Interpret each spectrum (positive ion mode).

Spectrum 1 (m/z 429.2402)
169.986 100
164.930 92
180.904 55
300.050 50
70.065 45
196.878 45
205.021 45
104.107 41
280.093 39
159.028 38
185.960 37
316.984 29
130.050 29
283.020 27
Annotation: Small ions: 130.050 C5H8NO3+, 104.107 C5H14NO+, 70.065 C4H8N+. Possible markers: 104.107 (choline), 70.065 (proline immonium). RT 20 s.

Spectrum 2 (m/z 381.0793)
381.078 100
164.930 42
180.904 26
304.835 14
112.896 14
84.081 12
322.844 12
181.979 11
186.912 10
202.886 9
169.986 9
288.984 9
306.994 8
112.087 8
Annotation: Likely inorganic or metal-containing ion. This scan alone may not settle the call. (p = 0.78). RT 21 s.

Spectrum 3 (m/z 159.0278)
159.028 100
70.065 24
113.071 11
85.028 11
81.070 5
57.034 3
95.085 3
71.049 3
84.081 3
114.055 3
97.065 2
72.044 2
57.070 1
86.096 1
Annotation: Ion formula probably C5H4N4NaO+. Possibly formed in the source. RT 22 s.

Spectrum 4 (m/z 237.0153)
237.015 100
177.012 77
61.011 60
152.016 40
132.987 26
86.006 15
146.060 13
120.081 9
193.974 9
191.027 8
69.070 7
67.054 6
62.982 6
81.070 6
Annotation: [M+H]+ of C10H8N2OS2; best candidate, uncertain: 2-(4,5-dihydro-1,3-thiazol-2-yl)-1,3-benzothiazol-6-ol, Oc1ccc2nc(C3=NCCS3)sc2c1. Class: Benzothiazoles. (p = 0.50). RT 22 s.
Peak assignments: 61.011 = C2H5S+; 86.006 = C3H4NS+; 146.060 = C9H8NO+; 152.016 = C7H6NOS+; 177.012 = C8H5N2OS+; 191.027 = C9H7N2OS+; 237.015 = C10H9N2OS2+ (precursor)
Ranked candidates for C10H8N2OS2 [M+H]+: 2-(4,5-dihydro-1,3-thiazol-2-yl)-1,3-benzothiazol-6-ol, Oc1ccc2nc(C3=NCCS3)sc2c1 (0.50); 2-(4,5-dihydro-1,3-thiazol-2-yl)-1,2-benzothiazol-3-one, O=c1c2ccccc2sn1C1=NCCS1 (0.04); 2-(4,5-dihydro-1,3-thiazol-2-yl)-1,3-benzothiazol-4-ol, Oc1cccc2sc(C3=NCCS3)nc12 (0.04); something else (0.42)

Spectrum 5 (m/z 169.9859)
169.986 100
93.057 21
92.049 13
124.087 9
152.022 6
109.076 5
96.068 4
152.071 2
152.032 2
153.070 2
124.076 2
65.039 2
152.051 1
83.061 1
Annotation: No confident match or formula. RT 23 s.

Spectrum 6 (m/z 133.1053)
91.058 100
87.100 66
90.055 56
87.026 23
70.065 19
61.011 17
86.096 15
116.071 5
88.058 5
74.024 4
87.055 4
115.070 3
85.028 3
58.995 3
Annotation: The ion is C6H14NO2+. What was isolated is the M+1 isotope of that ion. RT 23 s.

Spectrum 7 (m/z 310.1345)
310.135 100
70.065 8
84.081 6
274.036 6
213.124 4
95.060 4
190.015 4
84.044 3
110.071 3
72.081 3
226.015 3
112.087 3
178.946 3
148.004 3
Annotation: Small ions: 112.087 C5H10N3+, 110.071 C5H8N3+, 95.060 C5H7N2+, 84.081 C5H10N+, 84.044 C4H6NO+, 72.081 C4H10N+, 70.065 C4H8N+. Possible markers: 110.071 (histidine immonium), 84.081 (lysine or pipecolate immonium), 84.044 (glutamate or glutamine fragment). RT 23 s.

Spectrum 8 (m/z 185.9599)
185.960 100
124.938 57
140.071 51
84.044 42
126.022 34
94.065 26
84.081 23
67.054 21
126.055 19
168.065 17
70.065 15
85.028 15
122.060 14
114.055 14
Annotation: Unassigned. RT 24 s.

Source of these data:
Organism: Mus musculus
Instrument: Q Exactive
Preparation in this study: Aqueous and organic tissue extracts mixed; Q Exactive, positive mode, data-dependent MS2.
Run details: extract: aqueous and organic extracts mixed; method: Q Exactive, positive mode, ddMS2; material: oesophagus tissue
Study: Mice GIMap Oesophagus Positive
